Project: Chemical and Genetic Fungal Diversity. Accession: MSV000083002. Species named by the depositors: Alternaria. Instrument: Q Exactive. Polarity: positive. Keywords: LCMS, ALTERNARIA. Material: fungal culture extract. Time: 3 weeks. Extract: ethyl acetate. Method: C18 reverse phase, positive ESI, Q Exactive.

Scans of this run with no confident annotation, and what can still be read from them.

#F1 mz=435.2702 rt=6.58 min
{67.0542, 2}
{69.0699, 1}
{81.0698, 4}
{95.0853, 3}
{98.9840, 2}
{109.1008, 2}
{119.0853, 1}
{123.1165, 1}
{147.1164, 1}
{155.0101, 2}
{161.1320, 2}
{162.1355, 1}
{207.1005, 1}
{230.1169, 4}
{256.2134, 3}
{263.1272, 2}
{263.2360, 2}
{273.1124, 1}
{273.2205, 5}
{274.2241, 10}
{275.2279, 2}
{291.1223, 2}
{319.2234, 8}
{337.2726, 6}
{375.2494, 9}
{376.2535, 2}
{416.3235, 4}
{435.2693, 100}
Peaks explained: 375.2494 C21H36NaO4+, 337.2726 C21H37O3+, 319.2234 C18H32NaO3+, 273.2205 C19H29O+, 95.0853 C7H11+, 81.0698 C6H9+. Best ion formula, uncertain: C23H40NaO6+. Confidence 0.63.

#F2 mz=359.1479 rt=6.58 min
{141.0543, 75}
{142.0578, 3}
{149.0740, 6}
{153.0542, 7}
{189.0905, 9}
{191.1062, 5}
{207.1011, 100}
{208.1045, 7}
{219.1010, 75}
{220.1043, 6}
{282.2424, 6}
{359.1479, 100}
Fragment formulas: 219.1010 C13H15O3+, 207.1011 C12H15O3+. Likely formula C20H22O6 ([M+H]+, ion C20H23O6+). Confidence 0.89.
Possible structures for C20H22O6 [M+H]+ (probability): dicitrinone D, CC1=C2C(=COC(C)C2C)C(O)=C(Cc2c(O)c(C)c(C)oc2=O)C1=O, p=0.37 | none of these, p=0.63

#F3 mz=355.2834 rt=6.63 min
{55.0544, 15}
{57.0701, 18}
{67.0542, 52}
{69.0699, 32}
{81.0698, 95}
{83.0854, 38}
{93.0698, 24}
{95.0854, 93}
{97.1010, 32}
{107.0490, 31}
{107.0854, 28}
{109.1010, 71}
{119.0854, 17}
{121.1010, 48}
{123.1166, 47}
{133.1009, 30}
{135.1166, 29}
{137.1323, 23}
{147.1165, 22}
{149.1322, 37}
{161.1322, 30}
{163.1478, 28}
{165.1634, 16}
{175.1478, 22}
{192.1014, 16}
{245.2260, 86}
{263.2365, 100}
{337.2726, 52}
Main product ions: 263.2365 C18H31O+, 245.2260 C18H29+, 109.1010 C8H13+, 95.0854 C7H11+, 81.0698 C6H9+, 67.0542 C5H7+. Likely formula C21H38O4 ([M+H]+, ion C21H39O4+). Confidence 0.96.

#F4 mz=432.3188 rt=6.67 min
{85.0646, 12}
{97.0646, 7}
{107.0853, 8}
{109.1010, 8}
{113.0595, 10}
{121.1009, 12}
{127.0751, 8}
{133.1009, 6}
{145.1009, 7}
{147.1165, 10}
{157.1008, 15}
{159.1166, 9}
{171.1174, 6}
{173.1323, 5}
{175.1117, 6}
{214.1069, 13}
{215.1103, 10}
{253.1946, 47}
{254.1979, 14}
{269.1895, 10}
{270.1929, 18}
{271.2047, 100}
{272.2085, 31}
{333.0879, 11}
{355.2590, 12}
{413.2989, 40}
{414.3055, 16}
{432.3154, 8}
Small ions: 159.1166 C12H15+, 157.1008 C12H13+, 147.1165 C11H15+, 121.1009 C9H13+, 113.0595 C6H9O2+, 109.1010 C8H13+, 107.0853 C8H11+, 85.0646 C5H9O+.

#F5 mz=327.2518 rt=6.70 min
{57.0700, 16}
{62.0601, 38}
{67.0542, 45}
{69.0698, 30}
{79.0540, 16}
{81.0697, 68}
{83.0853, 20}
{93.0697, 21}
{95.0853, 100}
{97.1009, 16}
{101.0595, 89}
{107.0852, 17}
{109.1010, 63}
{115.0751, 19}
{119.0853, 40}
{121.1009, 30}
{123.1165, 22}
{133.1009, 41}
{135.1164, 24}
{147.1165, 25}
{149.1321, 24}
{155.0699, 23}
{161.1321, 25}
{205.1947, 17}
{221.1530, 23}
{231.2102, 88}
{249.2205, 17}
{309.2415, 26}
Peaks explained: 231.2102 C17H27+, 109.1010 C8H13+, 101.0595 C5H9O2+, 95.0853 C7H11+, 81.0697 C6H9+, 67.0542 C5H7+. Likely formula C19H34O4 ([M+H]+, ion C19H35O4+). Likely class: Fatty Acyls. Confidence 0.82.

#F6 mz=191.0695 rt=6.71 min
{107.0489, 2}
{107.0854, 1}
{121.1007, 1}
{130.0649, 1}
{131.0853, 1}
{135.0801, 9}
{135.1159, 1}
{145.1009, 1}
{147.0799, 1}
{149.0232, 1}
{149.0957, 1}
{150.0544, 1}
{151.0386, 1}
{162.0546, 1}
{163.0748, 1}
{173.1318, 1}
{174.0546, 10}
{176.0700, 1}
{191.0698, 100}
Likely calcium adduct ion: CaC5H15N2O3+. Confidence 0.74.

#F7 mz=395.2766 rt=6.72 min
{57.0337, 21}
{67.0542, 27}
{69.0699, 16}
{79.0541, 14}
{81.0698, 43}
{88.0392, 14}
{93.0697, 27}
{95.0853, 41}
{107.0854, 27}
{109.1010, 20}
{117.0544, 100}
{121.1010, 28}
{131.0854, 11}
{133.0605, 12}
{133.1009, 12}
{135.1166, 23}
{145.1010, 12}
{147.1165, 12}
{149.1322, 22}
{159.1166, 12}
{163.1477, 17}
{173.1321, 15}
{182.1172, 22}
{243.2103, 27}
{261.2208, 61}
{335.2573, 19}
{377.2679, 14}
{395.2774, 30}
Fragment formulas: 261.2208 C18H29O+, 117.0544 C5H9O3+. Likely formula C23H38O5 ([M+H]+, ion C23H39O5+). Likely class: Glycerolipids. Confidence 0.93.

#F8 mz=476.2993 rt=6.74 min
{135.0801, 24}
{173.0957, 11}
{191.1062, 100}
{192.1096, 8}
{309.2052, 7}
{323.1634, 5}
Assigned ions: 309.2052 C18H29O4+, 191.1062 C12H15O2+, 173.0957 C12H13O+, 135.0801 C9H11O+. Likely CCCCOCCOCC(O)COc1ccc(C(C)(C)c2ccc(OCC3CO3)cc2)cc1 (C27H38O6, [M+NH4]+). Likely class: Benzene and substituted derivatives. Confidence 0.78.
Possible structures for C27H38O6 [M+NH4]+ (probability): CCCCOCCOCC(O)COc1ccc(C(C)(C)c2ccc(OCC3CO3)cc2)cc1, p=0.78 | none of these, p=0.22

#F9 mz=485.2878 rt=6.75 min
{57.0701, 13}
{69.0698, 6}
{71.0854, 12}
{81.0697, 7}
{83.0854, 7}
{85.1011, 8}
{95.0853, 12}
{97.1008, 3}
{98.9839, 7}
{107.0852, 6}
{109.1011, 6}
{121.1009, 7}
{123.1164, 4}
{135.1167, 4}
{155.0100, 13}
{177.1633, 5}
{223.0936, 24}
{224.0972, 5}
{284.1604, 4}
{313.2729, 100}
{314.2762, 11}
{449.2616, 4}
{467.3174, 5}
Fragments: 313.2729 C19H37O3+, 155.0100 C3H8O5P+, 57.0701 C4H9+. Tentatively the lipid LPG 16:0 (C22H45O9P, [M+H]+). Confidence 0.66.

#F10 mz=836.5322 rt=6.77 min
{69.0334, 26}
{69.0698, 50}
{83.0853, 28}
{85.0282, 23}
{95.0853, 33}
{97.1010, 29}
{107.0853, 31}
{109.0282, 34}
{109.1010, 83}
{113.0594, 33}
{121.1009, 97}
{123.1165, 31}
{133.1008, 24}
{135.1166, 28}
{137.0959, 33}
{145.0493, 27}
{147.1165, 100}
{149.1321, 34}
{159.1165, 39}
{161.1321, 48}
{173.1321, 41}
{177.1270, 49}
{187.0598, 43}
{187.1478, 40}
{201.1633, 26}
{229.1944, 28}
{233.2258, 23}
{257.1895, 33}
Fragments: 147.1165 C11H15+, 121.1009 C9H13+. Likely formula C42H74O15 ([M+NH4]+, ion C42H78NO15+). Confidence 0.90.
Possible structures for C42H74O15 [M+NH4]+ (probability): Roselipin 2B, CCC(C)CC(C)CC(C)C(OC1OC(COC(C)=O)C(O)C(O)C1O)C(C)C=C(C)C(O)C(C)C=C(C)C(O)C(C)C=C(C)C(=O)OCC(O)C(O)C(O)CO, p=0.44 | CCC(C)CC(C)CC(C)C(OC1OC(COC(C)=O)C(O)C(O)C1O)C(C)C=C(C)CC(C)(O)C=C(C)C(O)C(C)C=C(C)C(=O)OCC(O)C(O)C(O)CO, p=0.09 | none of these, p=0.47

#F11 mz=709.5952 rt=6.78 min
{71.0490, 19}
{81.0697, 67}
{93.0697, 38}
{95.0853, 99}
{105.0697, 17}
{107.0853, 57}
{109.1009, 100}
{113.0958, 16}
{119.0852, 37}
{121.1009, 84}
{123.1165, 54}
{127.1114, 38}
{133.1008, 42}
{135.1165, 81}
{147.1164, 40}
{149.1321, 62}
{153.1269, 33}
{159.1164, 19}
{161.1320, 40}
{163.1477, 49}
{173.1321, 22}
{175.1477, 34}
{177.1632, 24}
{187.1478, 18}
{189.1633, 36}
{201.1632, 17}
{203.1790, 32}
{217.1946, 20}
Tentative formulas, best first: C43H81O7+ (100% of fragment height). Top candidate: [M+H]+ of C43H80O7. If C43H81O7+: fragment formulas: 135.1165 C10H15+, 121.1009 C9H13+, 109.1009 C8H13+, 95.0853 C7H11+.

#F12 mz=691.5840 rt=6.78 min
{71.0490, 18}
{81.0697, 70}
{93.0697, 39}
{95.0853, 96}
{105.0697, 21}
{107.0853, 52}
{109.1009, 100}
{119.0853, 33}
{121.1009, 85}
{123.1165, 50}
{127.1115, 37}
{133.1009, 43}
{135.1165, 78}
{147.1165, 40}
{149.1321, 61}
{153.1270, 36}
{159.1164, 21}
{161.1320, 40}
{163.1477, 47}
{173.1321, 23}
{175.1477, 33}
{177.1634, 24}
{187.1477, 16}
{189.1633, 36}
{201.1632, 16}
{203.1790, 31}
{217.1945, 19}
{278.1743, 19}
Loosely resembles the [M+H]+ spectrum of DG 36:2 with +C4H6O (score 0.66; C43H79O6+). Tentative formulas, best first: C43H79O6+ (100% of fragment height). Top candidate: [M+H]+ of C43H78O6. Small ions: 149.1321 C11H17+, 135.1165 C10H15+, 123.1165 C9H15+, 121.1009 C9H13+, 109.1009 C8H13+, 107.0853 C8H11+, 95.0853 C7H11+, 81.0697 C6H9+.

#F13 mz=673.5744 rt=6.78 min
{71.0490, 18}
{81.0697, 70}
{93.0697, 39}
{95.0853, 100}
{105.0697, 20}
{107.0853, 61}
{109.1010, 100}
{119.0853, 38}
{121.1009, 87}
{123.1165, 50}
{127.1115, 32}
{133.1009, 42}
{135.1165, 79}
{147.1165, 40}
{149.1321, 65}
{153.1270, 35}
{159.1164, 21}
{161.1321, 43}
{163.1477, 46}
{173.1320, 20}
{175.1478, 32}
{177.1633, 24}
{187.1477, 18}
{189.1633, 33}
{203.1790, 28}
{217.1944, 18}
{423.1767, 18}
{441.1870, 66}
Tentative formulas, best first: C43H77O5+ (94% of fragment height). Top candidate: [M+H]+ of C43H76O5. If C43H77O5+: fragment formulas: 121.1009 C9H13+, 109.1010 C8H13+, 95.0853 C7H11+.

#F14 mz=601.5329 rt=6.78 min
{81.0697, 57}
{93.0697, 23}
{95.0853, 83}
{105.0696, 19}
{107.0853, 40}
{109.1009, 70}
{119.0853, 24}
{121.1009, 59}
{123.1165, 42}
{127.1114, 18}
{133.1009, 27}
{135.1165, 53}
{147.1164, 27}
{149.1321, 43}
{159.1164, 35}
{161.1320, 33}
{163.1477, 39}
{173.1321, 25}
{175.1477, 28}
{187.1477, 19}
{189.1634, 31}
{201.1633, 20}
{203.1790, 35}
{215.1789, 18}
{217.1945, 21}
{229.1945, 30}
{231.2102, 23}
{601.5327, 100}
Tentative formulas, best first: C43H69O+ (100% of fragment height). Top candidate: [M+H]+ of C43H68O. If C43H69O+: peaks explained: 121.1009 C9H13+, 109.1009 C8H13+, 95.0853 C7H11+.

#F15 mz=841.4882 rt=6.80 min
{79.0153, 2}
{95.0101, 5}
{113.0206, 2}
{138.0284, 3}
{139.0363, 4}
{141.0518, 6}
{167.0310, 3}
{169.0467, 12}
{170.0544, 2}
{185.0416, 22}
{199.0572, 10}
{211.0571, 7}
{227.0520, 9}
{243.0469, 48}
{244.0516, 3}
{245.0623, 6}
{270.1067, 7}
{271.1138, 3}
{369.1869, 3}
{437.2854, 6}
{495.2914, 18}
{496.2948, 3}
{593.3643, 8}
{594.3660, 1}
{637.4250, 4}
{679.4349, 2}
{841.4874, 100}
Fragment formulas: 495.2914 C25H44NaO8+, 243.0469 C8H12NaO7+, 185.0416 C6H10NaO5+. Likely Roselipin 2B, CCC(C)CC(C)CC(C)C(OC1OC(COC(C)=O)C(O)C(O)C1O)C(C)C=C(C)C(O)C(C)C=C(C)C(O)C(C)C=C(C)C(=O)OCC(O)C(O)C(O)CO or a close isomer (C42H74O15, [M+Na]+). Confidence 0.74.
Possible structures for C42H74O15 [M+Na]+ (probability): Roselipin 2B, CCC(C)CC(C)CC(C)C(OC1OC(COC(C)=O)C(O)C(O)C1O)C(C)C=C(C)C(O)C(C)C=C(C)C(O)C(C)C=C(C)C(=O)OCC(O)C(O)C(O)CO, p=0.74 | none of these, p=0.26

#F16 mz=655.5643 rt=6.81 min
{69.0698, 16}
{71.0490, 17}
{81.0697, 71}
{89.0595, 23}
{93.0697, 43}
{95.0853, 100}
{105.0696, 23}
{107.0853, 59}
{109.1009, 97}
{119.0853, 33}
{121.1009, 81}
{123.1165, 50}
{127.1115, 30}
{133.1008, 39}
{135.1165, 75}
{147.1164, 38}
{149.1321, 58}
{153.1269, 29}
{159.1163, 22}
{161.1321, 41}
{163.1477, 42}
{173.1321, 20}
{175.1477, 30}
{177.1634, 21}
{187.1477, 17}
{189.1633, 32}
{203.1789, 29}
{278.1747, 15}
Small ions: 149.1321 C11H17+, 135.1165 C10H15+, 123.1165 C9H15+, 121.1009 C9H13+, 109.1009 C8H13+, 107.0853 C8H11+, 95.0853 C7H11+, 81.0697 C6H9+.

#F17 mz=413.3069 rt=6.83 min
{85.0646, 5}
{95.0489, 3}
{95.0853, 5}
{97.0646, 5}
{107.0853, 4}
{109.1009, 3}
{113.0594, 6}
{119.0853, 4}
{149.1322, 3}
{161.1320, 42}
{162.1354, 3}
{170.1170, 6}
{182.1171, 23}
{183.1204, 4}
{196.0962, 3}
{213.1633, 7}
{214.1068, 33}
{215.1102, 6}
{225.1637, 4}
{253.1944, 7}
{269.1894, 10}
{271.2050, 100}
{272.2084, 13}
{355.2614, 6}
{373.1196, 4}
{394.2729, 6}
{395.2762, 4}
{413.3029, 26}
Small ions: 170.1170 C9H16NO2+, 161.1320 C12H17+, 113.0594 C6H9O2+, 97.0646 C6H9O+, 85.0646 C5H9O+.

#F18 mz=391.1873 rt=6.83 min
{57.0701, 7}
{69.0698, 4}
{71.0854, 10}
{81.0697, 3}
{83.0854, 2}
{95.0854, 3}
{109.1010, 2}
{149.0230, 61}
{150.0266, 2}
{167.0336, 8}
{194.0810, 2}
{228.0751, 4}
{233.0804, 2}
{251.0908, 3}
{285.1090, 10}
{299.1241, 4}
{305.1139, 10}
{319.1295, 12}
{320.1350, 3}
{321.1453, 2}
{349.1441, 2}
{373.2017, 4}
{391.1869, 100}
Best ion formula, uncertain: C23H28NaO4+. This ion alone may not settle the call. Confidence 0.61.

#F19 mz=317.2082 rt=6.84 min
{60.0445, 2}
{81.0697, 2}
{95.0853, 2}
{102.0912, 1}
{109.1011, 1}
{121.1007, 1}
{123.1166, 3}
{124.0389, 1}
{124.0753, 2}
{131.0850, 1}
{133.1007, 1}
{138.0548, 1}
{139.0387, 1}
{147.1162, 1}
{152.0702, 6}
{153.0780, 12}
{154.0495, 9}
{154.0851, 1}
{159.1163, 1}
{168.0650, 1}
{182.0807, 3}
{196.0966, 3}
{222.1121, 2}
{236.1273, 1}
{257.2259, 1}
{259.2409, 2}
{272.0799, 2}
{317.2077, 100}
Best ion formula, uncertain: C18H30NaO3+. This scan alone may not settle the call.
